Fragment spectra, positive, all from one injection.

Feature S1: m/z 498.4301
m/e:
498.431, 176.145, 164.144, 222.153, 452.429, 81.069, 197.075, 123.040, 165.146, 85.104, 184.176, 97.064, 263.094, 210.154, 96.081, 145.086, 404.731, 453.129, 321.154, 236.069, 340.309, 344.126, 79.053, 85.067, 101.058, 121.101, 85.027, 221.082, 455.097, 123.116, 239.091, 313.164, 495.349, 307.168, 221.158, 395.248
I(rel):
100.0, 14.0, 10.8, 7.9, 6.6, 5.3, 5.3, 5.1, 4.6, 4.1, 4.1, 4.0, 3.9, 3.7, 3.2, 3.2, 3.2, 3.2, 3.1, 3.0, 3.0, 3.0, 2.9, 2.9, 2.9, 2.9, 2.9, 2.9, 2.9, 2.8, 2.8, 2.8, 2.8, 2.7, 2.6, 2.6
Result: Fragments with one fitting formula: 145.086 C7H13O3+, 123.116 C9H15+, 121.101 C9H13+, 97.064 C6H9O+, 96.081 C6H10N+. No confident formula. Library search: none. Eluted at 7.0 min.

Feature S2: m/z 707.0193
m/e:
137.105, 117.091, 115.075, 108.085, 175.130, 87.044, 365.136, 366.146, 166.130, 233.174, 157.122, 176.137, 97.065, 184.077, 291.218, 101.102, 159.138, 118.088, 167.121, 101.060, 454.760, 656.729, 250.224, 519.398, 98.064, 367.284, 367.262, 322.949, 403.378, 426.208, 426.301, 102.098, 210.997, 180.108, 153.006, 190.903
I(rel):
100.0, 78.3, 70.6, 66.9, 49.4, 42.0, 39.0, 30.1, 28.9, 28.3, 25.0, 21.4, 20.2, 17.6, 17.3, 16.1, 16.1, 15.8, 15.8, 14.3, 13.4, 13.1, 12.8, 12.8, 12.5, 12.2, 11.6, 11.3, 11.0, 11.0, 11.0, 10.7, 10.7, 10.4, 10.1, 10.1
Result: Fragments with one fitting formula: 159.138 C9H19O2+, 157.122 C9H17O2+, 117.091 C6H13O2+, 115.075 C6H11O2+, 97.065 C6H9O+, 87.044 C4H7O2+. No confident formula. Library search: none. Eluted at 8.1 min.

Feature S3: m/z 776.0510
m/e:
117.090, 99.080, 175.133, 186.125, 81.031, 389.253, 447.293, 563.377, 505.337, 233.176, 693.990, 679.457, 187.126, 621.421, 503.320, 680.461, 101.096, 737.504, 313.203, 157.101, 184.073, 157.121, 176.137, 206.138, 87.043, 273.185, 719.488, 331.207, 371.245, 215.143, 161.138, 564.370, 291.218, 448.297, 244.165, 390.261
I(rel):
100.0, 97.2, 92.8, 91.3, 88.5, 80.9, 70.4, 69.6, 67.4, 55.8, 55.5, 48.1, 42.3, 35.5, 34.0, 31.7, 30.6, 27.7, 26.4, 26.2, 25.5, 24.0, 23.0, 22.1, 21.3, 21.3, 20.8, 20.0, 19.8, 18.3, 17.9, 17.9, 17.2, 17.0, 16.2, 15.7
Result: Fragments with one fitting formula: 157.101 C12H13+, 101.096 C6H13O+, 99.080 C6H11O+. No confident formula. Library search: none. Eluted at 8.4 min.

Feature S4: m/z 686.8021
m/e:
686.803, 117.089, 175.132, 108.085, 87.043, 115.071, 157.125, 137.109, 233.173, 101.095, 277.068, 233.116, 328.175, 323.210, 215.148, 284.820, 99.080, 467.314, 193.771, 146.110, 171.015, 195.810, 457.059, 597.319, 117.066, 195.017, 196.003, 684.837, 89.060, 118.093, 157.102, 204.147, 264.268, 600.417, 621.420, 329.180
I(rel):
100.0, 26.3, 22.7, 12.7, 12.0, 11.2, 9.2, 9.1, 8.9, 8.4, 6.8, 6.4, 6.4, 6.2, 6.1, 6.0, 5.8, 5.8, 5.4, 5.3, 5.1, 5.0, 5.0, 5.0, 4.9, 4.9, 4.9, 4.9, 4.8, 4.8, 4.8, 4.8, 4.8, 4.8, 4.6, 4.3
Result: Fragments with one fitting formula: 157.102 C12H13+, 99.080 C6H11O+, 89.060 C4H9O2+. No confident formula. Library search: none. Eluted at 8.8 min.

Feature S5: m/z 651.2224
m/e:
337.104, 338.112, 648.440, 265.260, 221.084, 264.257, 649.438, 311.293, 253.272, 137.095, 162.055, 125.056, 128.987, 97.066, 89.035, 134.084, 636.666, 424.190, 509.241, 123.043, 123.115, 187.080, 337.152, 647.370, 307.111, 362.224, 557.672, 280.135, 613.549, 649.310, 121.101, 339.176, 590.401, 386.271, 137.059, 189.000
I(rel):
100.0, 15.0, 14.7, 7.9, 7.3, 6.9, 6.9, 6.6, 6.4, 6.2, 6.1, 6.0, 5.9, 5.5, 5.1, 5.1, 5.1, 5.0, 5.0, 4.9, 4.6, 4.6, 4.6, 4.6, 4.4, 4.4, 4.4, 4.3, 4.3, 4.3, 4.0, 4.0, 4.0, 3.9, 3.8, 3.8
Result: Ion formula probably C36H36NaO10+. This scan alone may not settle the call. Estimated probability 0.77. Eluted at 9.0 min.
Peak assignments: 338.112 C18H19NaO5+•; 337.104 C18H18NaO5+; 307.111 C23H15O+; 125.056 C5H10NaO2+; 123.043 C7H7O2+; 121.101 C9H13+

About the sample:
Organism or sample type: Homo sapiens
Acquired on: maXis
Study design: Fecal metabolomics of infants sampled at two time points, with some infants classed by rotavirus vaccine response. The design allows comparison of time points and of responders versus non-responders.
Recent antibiotic use: <1 month
Extract: ethanol extraction
Material: stool
Study: CMI - UVA Fecal Metabolomics 10.11.2018
